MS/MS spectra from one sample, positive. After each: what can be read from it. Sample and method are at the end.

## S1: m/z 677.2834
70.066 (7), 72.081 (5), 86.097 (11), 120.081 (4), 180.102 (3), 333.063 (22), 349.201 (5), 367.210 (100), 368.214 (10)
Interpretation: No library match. Formula: undetermined. Low-mass fragments fit 86.097 C5H12N+, 70.066 C4H8N+. RT 3.6 min.

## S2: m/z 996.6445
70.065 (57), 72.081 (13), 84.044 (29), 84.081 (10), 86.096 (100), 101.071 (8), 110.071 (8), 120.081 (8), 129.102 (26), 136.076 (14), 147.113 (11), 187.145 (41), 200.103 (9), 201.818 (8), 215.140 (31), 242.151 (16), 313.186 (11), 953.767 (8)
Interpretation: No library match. Formula: undetermined. Low-mass fragments fit 147.113 C6H15N2O2+, 136.076 C8H10NO+, 120.081 C8H10N+, 110.071 C5H8N3+, 101.071 C4H9N2O+, 86.096 C5H12N+, 84.081 C5H10N+, 84.044 C4H6NO+, 72.081 C4H10N+, 70.065 C4H8N+. RT 3.6 min.

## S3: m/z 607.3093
70.065 (61, C4H8N+), 72.081 (31, C4H10N+), 84.081 (13, C5H10N+), 86.097 (79, C5H12N+), 104.053 (10), 120.081 (24, C8H10N+), 136.076 (12, C8H10NO+), 140.068 (12), 180.102 (37, C10H14NO2+), 303.170 (11, C17H23N2O3+), 343.167 (37, C19H23N2O4+), 344.175 (12, C22H22N3O+), 346.192 (13, C22H24N3O+), 358.153 (13), 359.162 (100, C19H23N2O5+), 360.163 (15), 464.218 (39, C26H30N3O5+), 482.230 (14, C26H32N3O6+)
Interpretation: C33H43N4O7+; most likely C33H42N4O7 as [M+H]+. No structure assigned. RT 3.6 min.

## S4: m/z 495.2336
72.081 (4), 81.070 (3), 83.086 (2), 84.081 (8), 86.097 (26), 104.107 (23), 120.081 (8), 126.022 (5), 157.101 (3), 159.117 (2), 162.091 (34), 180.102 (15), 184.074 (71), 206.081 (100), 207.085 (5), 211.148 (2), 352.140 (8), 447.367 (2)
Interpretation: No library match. Candidate ion formulas, none certain: C24H35N2O9+ (score 0.35, explains 90%). Low-mass fragments fit 120.081 C8H10N+, 104.107 C5H14NO+, 86.097 C5H12N+, 84.081 C5H10N+. RT 3.6 min.

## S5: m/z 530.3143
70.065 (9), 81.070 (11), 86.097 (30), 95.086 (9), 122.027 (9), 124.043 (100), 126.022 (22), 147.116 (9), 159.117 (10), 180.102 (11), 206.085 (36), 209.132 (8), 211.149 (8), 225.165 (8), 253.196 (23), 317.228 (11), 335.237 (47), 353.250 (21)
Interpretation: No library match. Candidate ion formulas, none certain: C27H48NO7S+ (score 0.81, explains 100%). If right, neutral C27H47NO7S, [M+H]+. Assuming C27H48NO7S+: assigned ions: 353.250 C21H37O2S+, 335.237 C24H31O+, 317.228 C24H29+, 253.196 C19H25+, 225.165 C17H21+, 211.149 C16H19+, 209.132 C16H17+, 206.085 C8H16NO3S+, 180.102 C10H14NO2+, 159.117 C12H15+, 147.116 C11H15+, 126.022 C2H8NO3S+, 124.043 C3H10NO2S+, 122.027 C3H8NO2S+, 95.086 C7H11+, 86.097 C5H12N+, 81.070 C6H9+, 70.065 C4H8N+. RT 3.7 min.

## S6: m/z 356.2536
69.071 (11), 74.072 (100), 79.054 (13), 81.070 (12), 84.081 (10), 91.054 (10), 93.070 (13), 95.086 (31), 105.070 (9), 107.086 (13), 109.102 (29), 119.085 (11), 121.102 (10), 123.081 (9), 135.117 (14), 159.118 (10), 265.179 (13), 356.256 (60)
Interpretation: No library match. Candidate ion formulas, none certain: C18H34N3O4+ (score 0.43, explains 100%). Low-mass fragments fit 135.117 C10H15+, 123.081 C8H11O+, 121.102 C9H13+, 119.085 C9H11+, 109.102 C8H13+, 107.086 C8H11+, 105.070 C8H9+, 95.086 C7H11+, 93.070 C7H9+, 91.054 C7H7+, 84.081 C5H10N+, 81.070 C6H9+, 79.054 C6H7+, 74.072 C2H8N3+, 69.071 C5H9+. RT 3.7 min.

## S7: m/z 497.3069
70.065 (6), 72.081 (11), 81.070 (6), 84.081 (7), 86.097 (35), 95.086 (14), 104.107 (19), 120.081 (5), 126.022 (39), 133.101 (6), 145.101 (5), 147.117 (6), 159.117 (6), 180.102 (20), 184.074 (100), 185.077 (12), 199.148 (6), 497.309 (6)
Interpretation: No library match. Formula: undetermined. Low-mass fragments fit 159.117 C12H15+, 147.117 C11H15+, 145.101 C11H13+, 133.101 C10H13+, 120.081 C8H10N+, 104.107 C5H14NO+, 95.086 C7H11+, 86.097 C5H12N+, 84.081 C5H10N+, 81.070 C6H9+, 72.081 C4H10N+, 70.065 C4H8N+. RT 3.7 min.

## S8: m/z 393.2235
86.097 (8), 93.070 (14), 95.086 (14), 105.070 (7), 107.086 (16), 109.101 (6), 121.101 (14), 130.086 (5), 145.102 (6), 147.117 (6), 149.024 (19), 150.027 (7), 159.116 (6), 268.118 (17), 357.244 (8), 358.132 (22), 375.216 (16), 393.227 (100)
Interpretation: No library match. Formula: undetermined. Low-mass fragments fit 159.116 C12H15+, 147.117 C11H15+, 145.102 C11H13+, 121.101 C9H13+, 109.101 C8H13+, 107.086 C8H11+, 105.070 C8H9+, 95.086 C7H11+, 93.070 C7H9+, 86.097 C5H12N+. RT 3.7 min.

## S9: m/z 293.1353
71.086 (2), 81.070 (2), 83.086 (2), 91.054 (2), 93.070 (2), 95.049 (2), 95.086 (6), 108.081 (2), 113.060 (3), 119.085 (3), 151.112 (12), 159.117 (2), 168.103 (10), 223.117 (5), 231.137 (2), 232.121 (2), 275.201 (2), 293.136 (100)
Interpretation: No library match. Candidate ion formulas, none certain: C11H21N2O7+ (score 0.13, explains 84%); C12H25N2O2S2+ (score 0.11, explains 81%). Low-mass fragments fit 119.085 C9H11+, 95.086 C7H11+, 93.070 C7H9+, 91.054 C7H7+, 83.086 C6H11+, 81.070 C6H9+, 71.086 C5H11+. RT 3.7 min.

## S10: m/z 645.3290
70.065 (15, C4H8N+), 72.081 (11, C4H10N+), 84.081 (7, C5H10N+), 86.097 (24, C5H12N+), 110.071 (7, C5H8N3+), 159.092 (6, C10H11N2+), 180.102 (20, C10H14NO2+), 232.095 (6, C11H15NNaO3+), 327.131 (19), 341.148 (11), 377.171 (100), 378.175 (17), 395.158 (12), 466.234 (19), 502.255 (51), 520.244 (16), 609.329 (6), 645.324 (6, C34H46N4NaO7+ (precursor))
Interpretation: Ion formula probably C34H46N4NaO7+. Another ion of the same compound would help confirm this. RT 3.7 min.

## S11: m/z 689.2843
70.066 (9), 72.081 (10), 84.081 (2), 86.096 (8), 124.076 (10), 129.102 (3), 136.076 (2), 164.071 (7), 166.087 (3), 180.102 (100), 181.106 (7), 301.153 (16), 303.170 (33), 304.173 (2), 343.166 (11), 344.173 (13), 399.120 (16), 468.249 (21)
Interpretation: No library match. Formula: undetermined. Low-mass fragments fit 86.096 C5H12N+, 72.081 C4H10N+, 70.066 C4H8N+. RT 3.8 min.

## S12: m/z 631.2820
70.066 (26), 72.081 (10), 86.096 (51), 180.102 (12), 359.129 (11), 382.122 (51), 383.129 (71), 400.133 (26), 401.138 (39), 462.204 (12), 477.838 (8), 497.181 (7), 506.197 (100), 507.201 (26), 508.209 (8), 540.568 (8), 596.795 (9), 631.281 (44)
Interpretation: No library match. Formula: undetermined. Low-mass fragments fit 86.096 C5H12N+, 72.081 C4H10N+, 70.066 C4H8N+. RT 3.8 min.

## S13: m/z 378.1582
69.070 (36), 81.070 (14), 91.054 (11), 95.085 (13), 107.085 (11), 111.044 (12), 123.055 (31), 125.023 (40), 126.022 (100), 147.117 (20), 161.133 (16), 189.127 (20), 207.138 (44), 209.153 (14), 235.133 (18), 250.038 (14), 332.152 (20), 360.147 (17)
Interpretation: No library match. Candidate ion formulas, none certain: C16H28NO7S+ (score 0.62, explains 94%); C19H25ClN3O3+ (score 0.22, explains 100%); C18H25N3O4P+ (score 0.12, explains 100%). If right, neutral C16H27NO7S, [M+H]+. Assuming C16H28NO7S+: fragments: 360.147 C16H26NO6S+, 332.152 C15H26NO5S+, 250.038 C8H12NO6S+, 235.133 C14H19O3+, 209.153 C13H21O2+, 207.138 C13H19O2+, 189.127 C13H17O+, 161.133 C12H17+, 147.117 C11H15+, 126.022 C2H8NO3S+, 125.023 C6H5O3+, 111.044 C6H7O2+, 107.085 C8H11+, 95.085 C7H11+, 91.054 C7H7+, 81.070 C6H9+, 69.070 C5H9+. Neutral losses: H2O to 360.147, CH2O2 to 332.152. RT 3.9 min.

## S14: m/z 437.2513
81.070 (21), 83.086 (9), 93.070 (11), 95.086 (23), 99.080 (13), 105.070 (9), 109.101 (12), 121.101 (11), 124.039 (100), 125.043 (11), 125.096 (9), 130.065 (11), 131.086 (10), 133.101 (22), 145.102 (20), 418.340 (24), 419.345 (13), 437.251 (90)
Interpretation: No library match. Formula: undetermined. Low-mass fragments fit 145.102 C11H13+, 133.101 C10H13+, 131.086 C10H11+, 130.065 C9H8N+, 125.096 C8H13O+, 124.039 C6H6NO2+, 121.101 C9H13+, 109.101 C8H13+, 105.070 C8H9+, 95.086 C7H11+, 93.070 C7H9+, 83.086 C6H11+, 81.070 C6H9+. RT 3.9 min.

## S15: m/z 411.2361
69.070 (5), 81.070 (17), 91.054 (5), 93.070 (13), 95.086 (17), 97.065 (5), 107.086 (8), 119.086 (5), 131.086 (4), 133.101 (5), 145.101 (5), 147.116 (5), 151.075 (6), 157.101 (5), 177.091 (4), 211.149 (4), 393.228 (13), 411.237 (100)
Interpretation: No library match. Formula: undetermined. Low-mass fragments fit 157.101 C12H13+, 147.116 C11H15+, 145.101 C11H13+, 133.101 C10H13+, 131.086 C10H11+, 119.086 C9H11+, 107.086 C8H11+, 97.065 C6H9O+, 95.086 C7H11+, 93.070 C7H9+, 91.054 C7H7+, 81.070 C6H9+, 69.070 C5H9+. RT 3.9 min.

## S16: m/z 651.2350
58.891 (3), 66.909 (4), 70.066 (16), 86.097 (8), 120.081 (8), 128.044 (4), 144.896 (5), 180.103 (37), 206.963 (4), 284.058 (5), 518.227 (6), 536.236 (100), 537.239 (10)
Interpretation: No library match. Candidate ion formulas, none certain: C25H39N4O16+ (score 0.08, explains 82%). Low-mass fragments fit 120.081 C8H10N+, 86.097 C5H12N+, 70.066 C4H8N+. RT 4.1 min.

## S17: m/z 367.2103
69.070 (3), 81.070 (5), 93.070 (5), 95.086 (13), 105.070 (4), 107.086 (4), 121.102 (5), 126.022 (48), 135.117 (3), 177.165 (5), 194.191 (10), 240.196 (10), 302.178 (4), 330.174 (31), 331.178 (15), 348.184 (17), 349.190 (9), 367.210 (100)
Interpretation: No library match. Formula: undetermined. Low-mass fragments fit 135.117 C10H15+, 121.102 C9H13+, 107.086 C8H11+, 105.070 C8H9+, 95.086 C7H11+, 93.070 C7H9+, 81.070 C6H9+, 69.070 C5H9+. RT 4.1 min.

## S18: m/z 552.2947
81.070 (11, C6H9+), 85.994 (5), 95.086 (6, C7H11+), 95.960 (6), 101.849 (5), 107.085 (8, C8H11+), 123.117 (5, C9H15+), 137.096 (6, C9H13O+), 140.939 (6), 147.117 (7, C11H15+), 149.096 (13, C10H13O+), 163.112 (6, C11H15O+), 180.102 (9, C10H14NO2+), 353.147 (9), 505.275 (7), 552.297 (100, C27H47NNaO7S+ (precursor))
Interpretation: C27H47NNaO7S+; most likely C27H47NO7S as [M+Na]+. No structure assigned. Another ion of the same compound would help confirm this. RT 4.2 min.

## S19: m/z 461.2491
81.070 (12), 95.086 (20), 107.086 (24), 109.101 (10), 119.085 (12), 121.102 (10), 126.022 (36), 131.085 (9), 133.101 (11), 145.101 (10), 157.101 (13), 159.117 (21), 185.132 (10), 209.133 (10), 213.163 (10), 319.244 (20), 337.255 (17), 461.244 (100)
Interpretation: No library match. Formula: undetermined. Low-mass fragments fit 159.117 C12H15+, 157.101 C12H13+, 145.101 C11H13+, 133.101 C10H13+, 131.085 C10H11+, 121.102 C9H13+, 119.085 C9H11+, 109.101 C8H13+, 107.086 C8H11+, 95.086 C7H11+, 81.070 C6H9+. RT 4.2 min.

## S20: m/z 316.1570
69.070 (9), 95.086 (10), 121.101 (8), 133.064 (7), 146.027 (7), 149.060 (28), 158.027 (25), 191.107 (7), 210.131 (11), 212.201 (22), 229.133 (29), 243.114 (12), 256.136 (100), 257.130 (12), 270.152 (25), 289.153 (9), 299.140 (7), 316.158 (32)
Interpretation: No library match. Candidate ion formulas, none certain: C15H26NO4S+ (score 0.37, explains 73%). Neutral losses: CH2O2 to 270.152, C2H4O2 to 256.136. Low-mass fragments fit 121.101 C9H13+, 95.086 C7H11+, 69.070 C5H9+. RT 4.2 min.

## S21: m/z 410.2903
81.070 (13, C6H9+), 95.086 (17, C7H11+), 119.086 (8, C9H11+), 124.043 (20), 131.086 (8, C10H11+), 157.101 (8, C12H13+), 195.116 (14, C15H15+), 231.137 (15), 239.143 (19), 257.154 (40), 277.194 (8, C21H25+), 283.168 (8), 303.211 (8), 321.221 (82, C23H29O+ (H11NO4 lost)), 339.232 (100, C23H31O2+ (H9NO3 lost)), 340.238 (8), 357.243 (56, C23H33O3+ (2 H2O + NH3 lost)), 375.254 (26, C23H35O4+ (H2O + NH3 lost))
Interpretation: C23H40NO5+; most likely C23H36O5 as [M+NH4]+. No structure assigned. RT 4.2 min.
Chance of each structure for C23H36O5 [M+NH4]+: 20,22-dihydrodigoxigenin, CC12CCC(O)CC1CCC1C2CC(O)C2(C)C(C3COC(=O)C3)CCC12O 0.12 | CC12CCC(O)CC1CC(=O)C1C2CC(O)C2(C)C(CCCC(=O)O)CCC12 0.05 | CCCC1(C(O)CC=CC2C(O)CC(=O)C2CC=CCCCC(=O)O)CCC1 0.04 | CC(CCC(=O)O)C1CCC2C3C(O)CC4CC(O)CCC4(C)C3CC3OC312 0.03 | something else 0.76

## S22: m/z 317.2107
93.070 (95, C7H9+), 95.086 (60, C7H11+), 105.070 (36, C8H9+), 107.085 (43, C8H11+), 109.101 (34, C8H13+), 131.085 (35, C10H11+), 133.101 (50, C10H13+), 135.117 (34, C10H15+), 145.101 (41, C11H13+), 157.101 (35, C12H13+), 192.102 (42), 229.135 (81), 229.158 (34, C16H21O+ (C4H8O2 lost)), 257.130 (45), 299.138 (100), 299.202 (43, C20H27O2+ (H2O lost)), 299.238 (96), 317.212 (51, C20H29O3+ (precursor))
Interpretation: Ion formula C20H29O3+; adduct and structure open. RT 4.4 min.

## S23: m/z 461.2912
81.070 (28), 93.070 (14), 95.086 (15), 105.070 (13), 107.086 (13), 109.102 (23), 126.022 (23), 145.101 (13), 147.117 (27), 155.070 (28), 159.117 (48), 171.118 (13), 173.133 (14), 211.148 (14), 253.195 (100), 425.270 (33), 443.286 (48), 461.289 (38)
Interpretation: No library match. Formula: undetermined. Neutral losses: 2 H2O to 425.270. Low-mass fragments fit 173.133 C13H17+, 171.118 C13H15+, 159.117 C12H15+, 147.117 C11H15+, 145.101 C11H13+, 109.102 C8H13+, 107.086 C8H11+, 105.070 C8H9+, 95.086 C7H11+, 93.070 C7H9+, 81.070 C6H9+. RT 4.4 min.

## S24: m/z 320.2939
55.055 (4, C4H7+), 58.066 (14, C3H8N+), 81.070 (4, C6H9+), 83.086 (5, C6H11+), 91.054 (43, C7H7+), 93.070 (5, C7H9+), 95.085 (4, C7H11+), 107.086 (4, C8H11+), 109.101 (4, C8H13+), 121.101 (7, C9H13+), 124.076 (19, C7H10NO+), 133.101 (6, C10H13+), 135.117 (2, C10H15+), 228.232 (21, C14H30NO+ (C7H8 lost)), 249.185 (28), 267.195 (6), 301.154 (4), 320.295 (100, C21H38NO+ (precursor))
Interpretation: Ion formula probably C21H38NO+. RT 4.4 min.
Chance of each structure for C21H38NO [M]+: benzyl-(2-hydroxydodecyl)-dimethylazanium, CCCCCCCCCCC(O)C[N+](C)(C)Cc1ccccc1 0.21 | benzyl-(7-hydroxydodecyl)-dimethylazanium, CCCCCC(O)CCCCCC[N+](C)(C)Cc1ccccc1 0.14 | benzyl-(5-hydroxydodecyl)-dimethylazanium, CCCCCCCC(O)CCCC[N+](C)(C)Cc1ccccc1 0.13 | something else 0.52

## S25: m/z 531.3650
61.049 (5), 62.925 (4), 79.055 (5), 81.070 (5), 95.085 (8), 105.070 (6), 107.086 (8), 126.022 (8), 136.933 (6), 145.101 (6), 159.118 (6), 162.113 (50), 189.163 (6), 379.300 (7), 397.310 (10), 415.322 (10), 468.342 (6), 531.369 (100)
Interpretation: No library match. Formula: undetermined. Low-mass fragments fit 162.113 C7H16NO3+, 159.118 C12H15+, 145.101 C11H13+, 107.086 C8H11+, 105.070 C8H9+, 95.085 C7H11+, 81.070 C6H9+, 79.055 C6H7+. RT 4.4 min.
